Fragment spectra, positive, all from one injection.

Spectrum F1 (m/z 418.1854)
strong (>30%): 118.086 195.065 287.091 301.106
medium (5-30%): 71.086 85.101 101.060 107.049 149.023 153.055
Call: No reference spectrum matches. Candidate ion formulas, none certain: C22H28NO7+ (86% of fragment height). Small ions: 118.086 C5H12NO2+, 85.101 C6H13+, 71.086 C5H11+. RT 182 s.

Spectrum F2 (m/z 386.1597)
strong (>30%): 118.086 [C5H12NO2+] 165.018 [C8H5O4+] 269.081 [C16H13O4+ (loss of C5H11NO2)]
medium (5-30%): 101.060 [C5H9O2+] 183.029 [C8H7O5+] 270.084 287.200
weak (<5%): 100.076 166.022 241.195
Call: Tentative composition C21H24NO6+. Confidence 0.80. RT 189 s.

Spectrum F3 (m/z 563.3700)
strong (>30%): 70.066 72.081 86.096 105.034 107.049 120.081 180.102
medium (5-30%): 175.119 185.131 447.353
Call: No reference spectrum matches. Candidate ion formulas, none certain: C31H51N2O7+ (91% of fragment height). Small ions: 120.081 C8H10N+, 86.096 C5H12N+, 72.081 C4H10N+, 70.066 C4H8N+. Often a marker: 120.081 (phenylalanine immonium), 86.096 (leucine or isoleucine immonium), 70.066 (proline immonium); isomers are possible. RT 191 s.

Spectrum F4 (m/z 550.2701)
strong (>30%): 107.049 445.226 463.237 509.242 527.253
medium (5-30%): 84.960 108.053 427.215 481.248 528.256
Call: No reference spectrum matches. No confident formula. RT 196 s.

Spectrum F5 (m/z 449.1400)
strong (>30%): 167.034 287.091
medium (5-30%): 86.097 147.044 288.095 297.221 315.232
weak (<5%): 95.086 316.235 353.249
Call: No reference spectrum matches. Candidate ion formulas, none certain: C17H25N2O12+ (79% of fragment height). Small ions: 86.097 C5H12N+. RT 198 s.

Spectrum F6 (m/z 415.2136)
strong (>30%): 81.070 [C6H9+] 95.086 [C7H11+] 109.101 [C8H13+] 121.101 [C9H13+] 159.117 [C12H15+] 161.133 [C12H17+] 272.128 [C13H20O6+•] 281.226 379.299 397.203 [C21H33O5S+ (loss of H2O)]
Call: Tentative composition C21H35O6S+. Another ion of the same compound would help confirm this. Confidence 0.77. RT 200 s.

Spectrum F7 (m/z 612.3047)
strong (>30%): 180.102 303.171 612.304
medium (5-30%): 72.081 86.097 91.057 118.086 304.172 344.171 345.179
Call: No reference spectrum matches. No confident formula. Small ions: 118.086 C5H12NO2+, 86.097 C5H12N+, 72.081 C4H10N+. Often a marker: 86.097 (leucine or isoleucine immonium); isomers are possible. RT 201 s.

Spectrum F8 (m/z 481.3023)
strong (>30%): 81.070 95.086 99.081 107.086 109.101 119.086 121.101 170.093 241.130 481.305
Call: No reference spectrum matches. No confident formula. Small ions: 121.101 C9H13+, 119.086 C9H11+, 109.101 C8H13+, 107.086 C8H11+, 95.086 C7H11+, 81.070 C6H9+. RT 202 s.

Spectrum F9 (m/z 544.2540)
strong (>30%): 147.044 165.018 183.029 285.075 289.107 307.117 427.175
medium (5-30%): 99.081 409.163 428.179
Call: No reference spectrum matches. No confident formula. RT 204 s.

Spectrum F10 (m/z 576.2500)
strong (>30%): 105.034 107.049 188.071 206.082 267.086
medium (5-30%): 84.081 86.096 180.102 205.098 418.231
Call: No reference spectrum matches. No confident formula. Small ions: 86.096 C5H12N+, 84.081 C5H10N+. RT 206 s.

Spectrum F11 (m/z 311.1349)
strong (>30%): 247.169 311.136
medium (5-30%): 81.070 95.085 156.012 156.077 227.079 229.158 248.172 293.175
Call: Composition C16H20N2NaO3+; not identified further. Another ion of the same compound would help confirm this. RT 207 s.

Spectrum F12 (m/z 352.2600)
strong (>30%): 182.118 [C10H16NO2+ (loss of C9H18N2O)] 307.201 [C17H27N2O3+ (loss of C2H7N)]
medium (5-30%): 122.096 [C8H12N+] 164.107 [C10H14NO+ (loss of C9H20N2O2)] 183.121 247.181 [C15H23N2O+ (loss of C4H11NO2)] 305.211 308.204
weak (<5%): 126.091 [C7H12NO+] 287.200
Call: Tentative composition C19H34N3O3+. Confidence 0.82. RT 210 s.

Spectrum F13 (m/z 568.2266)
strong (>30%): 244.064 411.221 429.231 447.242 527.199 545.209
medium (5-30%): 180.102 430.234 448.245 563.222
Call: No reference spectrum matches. No confident formula. RT 216 s.

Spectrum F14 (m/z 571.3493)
strong (>30%): 159.117 [C12H15+] 355.264 356.267 373.274 [C24H37O3+ (loss of C6H14O7)]
medium (5-30%): 81.070 [C6H9+] 161.133 [C12H17+] 173.132 [C13H17+] 337.253 374.277 391.284 [C24H39O4+ (loss of C6H12O6)]
Call: Likely formula C30H50O10 ([M+H]+, ion C30H51O10+). Class: Steroids and steroid derivatives. Confidence 0.97. RT 219 s.
Structure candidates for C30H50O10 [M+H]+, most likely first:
- CC(CCC(=O)O)C1CCC2C3C(O)C(O)C4CC(OC5OC(CO)C(O)C(O)C5O)CCC4(C)C3CCC12C 0.10
- CC(CCC(=O)O)C1CCC2C3C(O)C(OC4OC(CO)C(O)C(O)C4O)C4CC(O)CCC4(C)C3CCC12C (in silico) 0.06
- not listed 0.84

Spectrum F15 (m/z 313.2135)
strong (>30%): 119.086 [C9H11+ (loss of C12H18O2)] 313.216 [C21H29O2+ (precursor)]
medium (5-30%): 120.089 121.101 [C9H13+ (loss of C12H16O2)] 133.101 [C10H13+ (loss of C11H16O2)] 145.101 [C11H13+ (loss of C10H16O2)] 157.101 [C12H13+ (loss of C9H16O2)] 159.117 [C12H15+ (loss of C9H14O2)] 171.117 [C13H15+ (loss of C8H14O2)] 267.174 [C19H23O+ (loss of C2H6O)]
Call: Tentative composition C21H29O2+. Confidence 0.81. RT 222 s.

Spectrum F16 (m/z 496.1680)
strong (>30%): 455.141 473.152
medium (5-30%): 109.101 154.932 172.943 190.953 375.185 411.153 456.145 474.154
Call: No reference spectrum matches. No confident formula. Small ions: 109.101 C8H13+. RT 227 s.

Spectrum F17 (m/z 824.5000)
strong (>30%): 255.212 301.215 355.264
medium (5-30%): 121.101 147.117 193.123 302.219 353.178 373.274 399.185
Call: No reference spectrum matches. No confident formula. Small ions: 147.117 C11H15+, 121.101 C9H13+. RT 247 s.

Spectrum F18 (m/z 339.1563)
strong (>30%): 339.157 [C16H23N2O6+ (precursor)]
medium (5-30%): 80.050 [C5H6N+] 95.085 [C7H11+] 136.112 [C9H14N+] 229.158 249.197 274.157
weak (<5%): 121.101 [C9H13+] 173.133 [C13H17+ (loss of C3H6N2O6)] 295.202
Call: Tentative composition C16H23N2O6+. This spectrum alone may not be enough to confirm it. Confidence 0.53. RT 247 s.

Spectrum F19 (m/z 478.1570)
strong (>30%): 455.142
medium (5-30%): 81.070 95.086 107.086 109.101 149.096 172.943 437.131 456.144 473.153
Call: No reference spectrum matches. No confident formula. Small ions: 109.101 C8H13+, 107.086 C8H11+, 95.086 C7H11+, 81.070 C6H9+. RT 248 s.

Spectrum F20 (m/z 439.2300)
strong (>30%): 439.230 [C21H36NaO8+ (precursor)]
medium (5-30%): 81.070 [C6H9+] 95.086 [C7H11+] 109.101 [C8H13+] 159.117 [C12H15+] 211.094 [C9H16NaO4+] 397.272 398.274
weak (<5%): 147.117 [C11H15+] 313.154
Call: Likely formula C21H36O8 ([M+Na]+, ion C21H36NaO8+). This scan alone may not settle the call. Confidence 0.79. RT 257 s.

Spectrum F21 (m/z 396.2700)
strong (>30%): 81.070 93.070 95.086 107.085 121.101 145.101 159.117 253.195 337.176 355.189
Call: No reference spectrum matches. No confident formula. Small ions: 159.117 C12H15+, 145.101 C11H13+, 121.101 C9H13+, 107.085 C8H11+, 95.086 C7H11+, 93.070 C7H9+, 81.070 C6H9+. RT 259 s.

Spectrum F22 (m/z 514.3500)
strong (>30%): 514.353 [C29H49NNaO5+ (precursor)]
medium (5-30%): 109.101 [C8H13+]
weak (<5%): 81.070 [C6H9+] 95.085 [C7H11+] 107.086 [C8H11+] 121.101 [C9H13+] 149.096 [C10H13O+] 337.176 338.182 390.172
Call: Tentative composition C29H49NNaO5+. Another ion of the same compound would help confirm this. Confidence 0.86. RT 260 s.

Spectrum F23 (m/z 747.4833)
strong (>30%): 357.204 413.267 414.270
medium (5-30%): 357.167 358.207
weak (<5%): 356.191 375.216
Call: Tentative composition C44H68NaO8+. Another ion of the same compound would help confirm this. Confidence 0.56. RT 285 s.

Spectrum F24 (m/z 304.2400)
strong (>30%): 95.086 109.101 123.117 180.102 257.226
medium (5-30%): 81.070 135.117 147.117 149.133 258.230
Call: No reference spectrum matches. No confident formula. Small ions: 149.133 C11H17+, 147.117 C11H15+, 135.117 C10H15+, 123.117 C9H15+, 109.101 C8H13+, 95.086 C7H11+, 81.070 C6H9+. RT 295 s.

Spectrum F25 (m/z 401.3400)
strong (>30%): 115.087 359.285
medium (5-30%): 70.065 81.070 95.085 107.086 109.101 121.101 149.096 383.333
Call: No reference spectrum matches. No confident formula. Small ions: 121.101 C9H13+, 115.087 C5H11N2O+, 109.101 C8H13+, 107.086 C8H11+, 95.085 C7H11+, 81.070 C6H9+, 70.065 C4H8N+. Often a marker: 70.065 (proline immonium); isomers are possible. RT 296 s.

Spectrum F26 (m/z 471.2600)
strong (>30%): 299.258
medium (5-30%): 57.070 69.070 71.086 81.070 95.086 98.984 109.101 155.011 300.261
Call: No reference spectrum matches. No confident formula. Small ions: 109.101 C8H13+, 95.086 C7H11+, 81.070 C6H9+, 71.086 C5H11+, 69.070 C5H9+, 57.070 C4H9+. RT 306 s.

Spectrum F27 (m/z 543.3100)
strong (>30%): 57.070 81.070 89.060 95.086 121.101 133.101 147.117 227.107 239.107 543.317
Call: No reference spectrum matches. Candidate ion formulas, none certain: C27H47N2O7S+ (100% of fragment height). Small ions: 147.117 C11H15+, 133.101 C10H13+, 121.101 C9H13+, 95.086 C7H11+, 89.060 C4H9O2+, 81.070 C6H9+, 57.070 C4H9+. Often a marker: 89.060 (polyethylene glycol unit); isomers are possible. RT 314 s.

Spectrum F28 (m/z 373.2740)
strong (>30%): 149.096 [C10H13O+]
medium (5-30%): 130.065 150.100 156.081 174.092 191.119
weak (<5%): 81.070 95.086 121.101 [C9H13+] 373.279
Call: Likely formula C24H36O3 ([M+H]+, ion C24H37O3+). Confidence 0.79. RT 315 s.
Structure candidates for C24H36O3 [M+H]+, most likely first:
- 3-Ethoxyandrosta-3,5-dien-17beta-ol propanoate, CCOC1=CC2=CCC3C(CCC4(C)C(OC(=O)CC)CCC34)C2(C)CC1 0.39
- not listed 0.61

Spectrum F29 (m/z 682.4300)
strong (>30%): 81.070 [C6H9+] 85.029 [C4H5O2+] 95.086 [C7H11+] 97.101 [C7H13+] 109.101 [C8H13+] 126.055 138.055 204.087 [C8H14NO5+] 269.190 [C19H25O+] 315.196 [C20H27O3+]
Call: Tentative composition C40H60NO8+. This scan alone may not settle the call. Confidence 0.68. RT 316 s.

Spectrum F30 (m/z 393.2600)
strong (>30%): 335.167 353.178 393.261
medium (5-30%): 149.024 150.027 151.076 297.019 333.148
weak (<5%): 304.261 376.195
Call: Tentative composition C21H38NaO5+. Another ion of the same compound would help confirm this. Some main peaks are unassigned, so the spectrum may be mixed. RT 316 s.

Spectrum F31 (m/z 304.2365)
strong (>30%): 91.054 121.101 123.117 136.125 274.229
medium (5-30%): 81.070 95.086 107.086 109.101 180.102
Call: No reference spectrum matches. Candidate ion formulas, none certain: C18H30N3O+ (91% of fragment height). Small ions: 123.117 C9H15+, 121.101 C9H13+, 109.101 C8H13+, 107.086 C8H11+, 95.086 C7H11+, 91.054 C7H7+, 81.070 C6H9+. Often a marker: 91.054 (benzyl or tropylium); isomers are possible. RT 317 s.

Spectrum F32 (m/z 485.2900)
strong (>30%): 313.273 [C19H37O3+ (loss of C3H9O6P)]
medium (5-30%): 57.070 [C4H9+] 71.085 [C5H11+] 85.100 [C6H13+] 89.059 [C4H9O2+] 95.084 [C7H11+] 109.101 [C8H13+] 133.086 [C6H13O3+] 155.011 [C3H8O5P+] 314.277
Call: A weak lead: LPG 16:0, C22H45O9P, [M+H]+. Confidence 0.66. RT 322 s.

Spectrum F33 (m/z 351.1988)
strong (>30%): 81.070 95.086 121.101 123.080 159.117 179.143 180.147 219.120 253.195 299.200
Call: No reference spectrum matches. No confident formula. Small ions: 159.117 C12H15+, 121.101 C9H13+, 95.086 C7H11+, 81.070 C6H9+. RT 323 s.

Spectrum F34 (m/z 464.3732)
strong (>30%): 81.070 [C6H9+] 95.086 [C7H11+] 109.101 [C8H13+] 120.081 121.101 [C9H13+] 149.096 [C10H13O+] 151.076 [C9H11O2+] 165.091 [C10H13O2+] 411.326 [C28H43O2+ (loss of 2 H2O + NH3)] 412.330
Call: Tentative composition C28H50NO4+. Confidence 0.70. RT 325 s.

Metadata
Organism: Rattus norvegicus
MS platform: Q Exactive
Material: feces
Title: ONR RatStudy
MassIVE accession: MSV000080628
